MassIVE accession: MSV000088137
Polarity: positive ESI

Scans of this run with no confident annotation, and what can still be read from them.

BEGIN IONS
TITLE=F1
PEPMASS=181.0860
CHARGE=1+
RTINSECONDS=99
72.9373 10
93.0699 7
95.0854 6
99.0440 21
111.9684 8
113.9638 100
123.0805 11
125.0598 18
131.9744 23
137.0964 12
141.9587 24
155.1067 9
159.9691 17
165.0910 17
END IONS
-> Composition C10H13O3+; not identified further. Much of the strong signal is not assigned to this ion.

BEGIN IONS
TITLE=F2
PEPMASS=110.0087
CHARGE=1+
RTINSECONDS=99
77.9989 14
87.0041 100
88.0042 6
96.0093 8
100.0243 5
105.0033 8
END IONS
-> Reads as magnesium adduct ion (MgC3H4NO2+).

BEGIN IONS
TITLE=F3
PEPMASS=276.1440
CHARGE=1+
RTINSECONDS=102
70.0291 7 C3H4NO+
88.0395 17 C3H6NO2+
99.0440 8 C5H7O2+
116.0343 100 C4H6NO3+
136.0840 5
149.0965 8 C10H13O+
162.0397 59 C5H8NO5+
167.1068 7 C10H15O2+
207.1381 12
210.1718 6
225.1483 7
230.1389 19 C11H20NO4+
253.8808 6
END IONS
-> Ion C12H22NO6+, likely [M+H]+ of C12H21NO6; structure open.

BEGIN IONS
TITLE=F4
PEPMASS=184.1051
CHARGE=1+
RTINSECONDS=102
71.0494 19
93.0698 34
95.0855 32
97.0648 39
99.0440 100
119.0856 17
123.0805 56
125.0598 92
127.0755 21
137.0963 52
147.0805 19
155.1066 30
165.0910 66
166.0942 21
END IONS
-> Ion C10H15O3+, likely [M+H]+ of C10H14O3; structure open. What was isolated is the M+1 isotope of that ion.

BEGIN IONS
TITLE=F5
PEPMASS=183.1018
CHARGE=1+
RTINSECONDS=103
93.0699 28 C7H9+
95.0855 26 C7H11+
97.0648 32 C6H9O+
99.0440 78 C5H7O2+
113.9638 100
123.0805 46 C8H11O+
125.0599 75 C7H9O2+
131.9745 20
137.0963 47 C9H13O+
141.9588 22
147.0806 17 C10H11O+
155.1067 25 C9H15O2+
165.0911 59 C10H13O2+
183.1018 41 precursor
END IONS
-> Ion C10H15O3+, likely [M+H]+ of C10H14O3; structure open.

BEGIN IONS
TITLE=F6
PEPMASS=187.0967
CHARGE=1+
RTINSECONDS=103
55.9349 17
74.0239 22
81.0700 15 C6H9+
95.0854 27 C7H11+
105.9349 12
123.0806 100 C8H11O+
123.9456 10
124.0839 11
128.9509 17
141.0911 13 C8H13O2+
142.1228 11
151.0755 33 C9H11O2+
163.9402 22
169.0861 15 C9H13O3+
END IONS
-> Ion C9H15O4+, likely [M+H]+ of C9H14O4; structure open. A better scan would help confirm this.

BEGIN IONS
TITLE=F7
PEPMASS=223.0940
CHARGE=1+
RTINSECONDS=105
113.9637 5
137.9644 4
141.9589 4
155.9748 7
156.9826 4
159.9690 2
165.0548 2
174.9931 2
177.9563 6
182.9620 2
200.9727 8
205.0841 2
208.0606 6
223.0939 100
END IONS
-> Composition C10H16NaO4+; not identified further. This ion alone may not settle the call.

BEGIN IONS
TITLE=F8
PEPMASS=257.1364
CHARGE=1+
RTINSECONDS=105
84.9597 9
86.0442 6
93.0698 7 C7H9+
98.0961 5
109.0647 8 C7H9O+
126.0555 8
140.0686 10
151.0754 7 C9H11O2+
182.0964 11
183.0993 100 C8H16NaO3+
184.1029 19
216.9505 14
239.1485 11
257.1361 32 precursor
END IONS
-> Ion C11H22NaO5+, likely [M+Na]+ of C11H22O5; structure open. A better scan would help confirm this.

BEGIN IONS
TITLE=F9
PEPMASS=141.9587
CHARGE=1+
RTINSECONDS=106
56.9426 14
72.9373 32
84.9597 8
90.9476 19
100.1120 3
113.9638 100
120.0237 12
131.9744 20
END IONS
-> Reads as inorganic or metal-containing ion.

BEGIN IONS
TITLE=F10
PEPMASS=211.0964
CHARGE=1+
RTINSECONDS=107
80.9478 9
86.0964 9
88.0758 14
93.0698 9 C7H9+
96.0444 10
105.0335 58 C7H5O+
113.9634 9
149.0598 100 C9H9O2+
150.0630 10
153.0910 9 C9H13O2+
165.0909 9 C10H13O2+
167.0705 33 C9H11O3+
193.1338 21
194.1180 8
END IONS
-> Ion C11H15O4+, likely [M+H]+ of C11H14O4; structure open.
Chance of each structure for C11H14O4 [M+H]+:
2-(2-Hydroxyethoxy)ethyl benzoate, O=C(OCCOCCO)c1ccccc1 (0.28)
none of these (0.72)

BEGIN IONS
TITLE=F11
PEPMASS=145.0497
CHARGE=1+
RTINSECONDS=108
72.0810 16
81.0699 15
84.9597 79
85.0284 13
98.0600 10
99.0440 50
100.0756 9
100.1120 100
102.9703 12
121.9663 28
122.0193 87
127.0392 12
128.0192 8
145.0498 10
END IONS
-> Composition C6H9O4+; not identified further. Much of the strong signal is not assigned to this ion.

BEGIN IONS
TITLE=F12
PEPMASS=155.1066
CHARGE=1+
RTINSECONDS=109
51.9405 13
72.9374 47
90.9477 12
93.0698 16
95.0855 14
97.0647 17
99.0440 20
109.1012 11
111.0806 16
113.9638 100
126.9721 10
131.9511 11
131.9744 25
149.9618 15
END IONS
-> Composition C9H15O2+; not identified further. May be an in-source fragment. Much of the strong signal is not assigned to this ion.

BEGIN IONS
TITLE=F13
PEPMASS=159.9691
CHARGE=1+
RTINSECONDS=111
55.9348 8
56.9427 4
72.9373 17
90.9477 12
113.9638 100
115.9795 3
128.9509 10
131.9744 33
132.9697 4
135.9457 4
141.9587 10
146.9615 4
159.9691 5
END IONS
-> Reads as inorganic or metal-containing ion.

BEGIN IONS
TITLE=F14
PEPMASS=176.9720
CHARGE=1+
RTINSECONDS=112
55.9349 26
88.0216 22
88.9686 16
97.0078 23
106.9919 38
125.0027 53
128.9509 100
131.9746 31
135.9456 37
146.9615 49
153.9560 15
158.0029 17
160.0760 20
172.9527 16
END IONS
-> Reads as inorganic or metal-containing ion.

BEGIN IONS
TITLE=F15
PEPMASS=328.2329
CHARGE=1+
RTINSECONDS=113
70.0654 15
86.0965 13
89.0597 97 C4H9O2+
116.0706 16
126.8604 6
129.9991 5
133.0862 63 C6H13O3+
152.9016 6
177.1124 19 C8H17O4+
210.1149 6
259.9530 6
264.8726 11
283.1750 100 C12H27O7+
284.1787 21
END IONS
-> Tentatively CCOCCOCCOCCOCCOCCOCCO (C14H30O7, [M+NH4]+).
Chance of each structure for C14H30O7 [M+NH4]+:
CCOCCOCCOCCOCCOCCOCCO (0.60)
none of these (0.40)

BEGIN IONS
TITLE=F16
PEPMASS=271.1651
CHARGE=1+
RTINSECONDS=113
72.0810 3
90.0913 12 C4H12NO+
94.0650 3
136.0758 6 C8H10NO+
144.1019 5 C7H14NO2+
167.0729 6
174.9003 4
182.0967 86 C13H12N+
183.1000 10
192.9113 4
248.9005 5
266.9118 3
271.1651 100 precursor
END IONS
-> Ion formula probably C13H23N2O4+. A better scan would help confirm this.

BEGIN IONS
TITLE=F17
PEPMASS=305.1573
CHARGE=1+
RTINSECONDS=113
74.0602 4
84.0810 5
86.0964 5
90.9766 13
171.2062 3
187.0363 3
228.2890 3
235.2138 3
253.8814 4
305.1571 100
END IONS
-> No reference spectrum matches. No confident formula. Fragments with one fitting formula: 86.0964 C5H12N+, 84.0810 C5H10N+, 74.0602 C3H8NO+. Commonly read as 86.0964 (leucine or isoleucine immonium), 84.0810 (lysine or pipecolate immonium), though other structures fit.

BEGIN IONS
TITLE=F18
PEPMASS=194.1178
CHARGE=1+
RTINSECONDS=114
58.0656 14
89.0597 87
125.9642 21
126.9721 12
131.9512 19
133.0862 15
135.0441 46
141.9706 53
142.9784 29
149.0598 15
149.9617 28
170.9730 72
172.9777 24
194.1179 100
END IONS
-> Composition C11H16NO2+; not identified further. A better scan would help confirm this. Much of the strong signal is not assigned to this ion.

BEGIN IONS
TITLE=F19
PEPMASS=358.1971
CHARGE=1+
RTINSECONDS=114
70.0654 40 C4H8N+
72.0810 14 C4H10N+
84.0444 10 C4H6NO+
86.0965 54 C5H12N+
102.0550 11 C4H8NO2+
116.0707 100 C5H10NO2+
117.0740 10
132.1022 27 C6H14NO2+
183.1127 13 C9H15N2O2+
197.1288 12 C10H17N2O2+
200.1394 10 C9H18N3O2+
210.1239 10 C10H16N3O2+
215.1387 28 C10H19N2O3+
243.1344 12 C11H19N2O4+
END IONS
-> [M+H]+ of C16H27N3O6; a weak lead is Glu-Ile-Pro, CCC(C)C(NC(=O)C(N)CCC(=O)O)C(=O)N1CCCC1C(=O)O or something close to it.
Chance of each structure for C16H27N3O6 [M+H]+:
Glu-Ile-Pro, CCC(C)C(NC(=O)C(N)CCC(=O)O)C(=O)N1CCCC1C(=O)O (0.24)
Glu-Leu-Pro, CC(C)CC(NC(=O)C(N)CCC(=O)O)C(=O)N1CCCC1C(=O)O (0.11)
none of these (0.65)

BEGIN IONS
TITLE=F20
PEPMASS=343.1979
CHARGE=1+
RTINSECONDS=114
70.0654 21 C4H8N+
72.0811 8 C4H10N+
86.0965 41 C5H12N+
89.0597 11 C4H9O2+
116.0707 68 C5H10NO2+
133.0860 7 C6H13O3+
155.1180 8 C8H15N2O+
181.0497 55 C9H9O4+
182.0534 9
183.1133 9 C9H15N2O2+
200.1397 51 C9H18N3O2+
201.1238 13 C9H17N2O3+
228.1337 6 C10H18N3O3+
343.1970 100 precursor
END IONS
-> Ion C15H27N4O5+, likely [M+H]+ of C15H26N4O5; structure open.

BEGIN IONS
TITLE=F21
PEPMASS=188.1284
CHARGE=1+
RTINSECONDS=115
69.0702 10 C5H9+
71.0858 20 C5H11+
74.0239 100 C2H4NO2+
81.0700 8 C6H9+
97.1013 24 C7H13+
99.0805 25 C6H11O+
111.0805 8 C7H11O+
115.1119 37 C7H15O+
123.0806 13 C8H11O+
125.0963 12 C8H13O+
127.0755 8 C7H11O2+
142.1228 22 C8H16NO+
162.0549 29
170.0599 8
END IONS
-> [M+H]+ of C9H17NO3; a weak lead is 2-amino-4-oxononanoic acid, CCCCCC(=O)CC(N)C(=O)O or something close to it. Class: Carboxylic acids and derivatives.
Chance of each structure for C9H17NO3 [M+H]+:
2-amino-4-oxononanoic acid, CCCCCC(=O)CC(N)C(=O)O (0.41)
none of these (0.59)

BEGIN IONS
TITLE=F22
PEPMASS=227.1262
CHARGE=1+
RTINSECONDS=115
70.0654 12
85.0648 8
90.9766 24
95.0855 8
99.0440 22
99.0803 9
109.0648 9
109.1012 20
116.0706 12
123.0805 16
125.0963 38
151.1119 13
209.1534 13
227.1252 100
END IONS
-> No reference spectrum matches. No confident formula. Fragments with one fitting formula: 151.1119 C10H15O+, 125.0963 C8H13O+, 123.0805 C8H11O+, 109.1012 C8H13+, 109.0648 C7H9O+, 99.0803 C6H11O+, 99.0440 C5H7O2+, 95.0855 C7H11+, 85.0648 C5H9O+, 70.0654 C4H8N+. Commonly read as 70.0654 (proline immonium), though other structures fit.

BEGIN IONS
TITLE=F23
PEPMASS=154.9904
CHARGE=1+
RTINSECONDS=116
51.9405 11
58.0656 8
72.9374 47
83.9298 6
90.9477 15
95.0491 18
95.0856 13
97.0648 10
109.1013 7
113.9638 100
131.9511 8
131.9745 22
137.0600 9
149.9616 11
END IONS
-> Reads as iron adduct ion (FeC4H7N2O+).

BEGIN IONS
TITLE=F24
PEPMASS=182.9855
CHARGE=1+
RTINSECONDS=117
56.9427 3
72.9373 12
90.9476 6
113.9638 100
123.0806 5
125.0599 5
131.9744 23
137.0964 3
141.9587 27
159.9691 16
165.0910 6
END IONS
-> Reads as inorganic or metal-containing ion.

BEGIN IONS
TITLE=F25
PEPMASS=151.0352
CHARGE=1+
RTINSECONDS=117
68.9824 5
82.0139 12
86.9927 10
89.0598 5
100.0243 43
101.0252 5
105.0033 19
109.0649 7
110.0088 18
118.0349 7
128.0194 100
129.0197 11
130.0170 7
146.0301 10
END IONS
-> Reads as magnesium adduct ion (MgC5H7N2O2+).

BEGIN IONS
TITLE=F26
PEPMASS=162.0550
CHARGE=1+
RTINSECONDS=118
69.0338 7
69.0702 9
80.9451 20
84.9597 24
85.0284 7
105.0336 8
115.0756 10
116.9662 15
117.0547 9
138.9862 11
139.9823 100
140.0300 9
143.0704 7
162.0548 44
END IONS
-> Ion formula probably C9H8NO2+. May be an in-source fragment. Much of the strong signal is not assigned to this ion.

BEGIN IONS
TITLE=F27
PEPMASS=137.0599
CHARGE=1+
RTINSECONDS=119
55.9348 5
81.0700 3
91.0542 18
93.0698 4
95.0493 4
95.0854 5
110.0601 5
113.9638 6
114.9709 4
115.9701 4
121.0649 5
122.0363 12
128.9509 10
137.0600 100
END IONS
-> Ion C8H9O2+, likely [M+H]+ of C8H8O2; structure open.

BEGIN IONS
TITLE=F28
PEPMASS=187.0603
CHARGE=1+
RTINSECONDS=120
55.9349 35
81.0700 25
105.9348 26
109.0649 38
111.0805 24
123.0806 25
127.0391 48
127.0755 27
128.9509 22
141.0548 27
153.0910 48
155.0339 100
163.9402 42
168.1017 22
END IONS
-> Ion C8H11O5+, likely [M+H]+ of C8H10O5; structure open. Much of the strong signal is not assigned to this ion.

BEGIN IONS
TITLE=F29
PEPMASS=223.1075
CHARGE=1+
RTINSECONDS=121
55.0546 7 C4H7+
93.0698 7 C7H9+
123.0553 24 C6H7N2O+
136.1123 7 C9H14N+
141.9588 12
149.0961 6 C10H13O+
155.9747 20
156.9826 6
159.9691 7
174.9930 8
177.9565 9
180.1020 24 C10H14NO2+
200.9727 16
223.1075 100 precursor
END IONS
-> Ion C11H15N2O3+, likely [M]+ of C11H15N2O3; structure open.
Chance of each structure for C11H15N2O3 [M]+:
5-(3-carbamoylpyridin-1-ium-1-yl)pentanoic acid, NC(=O)c1ccc[n+](CCCCC(=O)O)c1 (0.51)
5-(4-carbamoylpyridin-1-ium-1-yl)pentanoic acid, NC(=O)c1cc[n+](CCCCC(=O)O)cc1 (0.06)
none of these (0.43)
